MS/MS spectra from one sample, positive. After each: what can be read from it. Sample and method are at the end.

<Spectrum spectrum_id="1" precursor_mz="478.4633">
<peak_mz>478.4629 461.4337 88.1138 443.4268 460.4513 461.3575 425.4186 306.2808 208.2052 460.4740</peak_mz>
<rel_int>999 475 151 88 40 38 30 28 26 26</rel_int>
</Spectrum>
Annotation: Mass differences fit NH3 to 461.4337, H2O + NH3 to 443.4268. tR 352 s.

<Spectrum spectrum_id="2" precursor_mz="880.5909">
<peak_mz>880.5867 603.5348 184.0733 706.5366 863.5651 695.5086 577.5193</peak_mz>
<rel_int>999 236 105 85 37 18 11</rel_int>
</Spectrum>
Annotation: The ion is C45H87NO13P+. Likely class: Glycerophospholipids. This scan alone may not settle the call. tR 359 s.
Annotated peaks: 880.5867 = C45H87NO13P+ (precursor) | 863.5651 = C45H84O13P+ (NH3 lost) | 706.5366 = C38H77NO8P+ (C7H10O5 lost) | 695.5086 = C40H71O9+ (C5H16NO4P lost) | 603.5348 = C39H71O4+ | 577.5193 = C37H69O4+ | 184.0733 = C5H15NO4P+

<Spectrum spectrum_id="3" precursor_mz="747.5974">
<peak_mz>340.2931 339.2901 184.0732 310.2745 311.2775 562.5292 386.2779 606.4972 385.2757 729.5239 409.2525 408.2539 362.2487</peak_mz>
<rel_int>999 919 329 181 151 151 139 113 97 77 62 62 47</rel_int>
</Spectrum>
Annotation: Best ion formula, uncertain: C41H84N2O7P+. tR 361 s.
Annotated peaks: 562.5292 = C33H73NO3P+ (C8H11NO4 lost) | 362.2487 = C25H32NO+ | 310.2745 = C19H36NO2+ | 184.0732 = C5H15NO4P+

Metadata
Organism: Mus musculus
Run details: strain: C57BL/6; treatment: high-fat diet plus streptozotocin; material: dorsal root ganglia; time: 24 weeks of age
Project: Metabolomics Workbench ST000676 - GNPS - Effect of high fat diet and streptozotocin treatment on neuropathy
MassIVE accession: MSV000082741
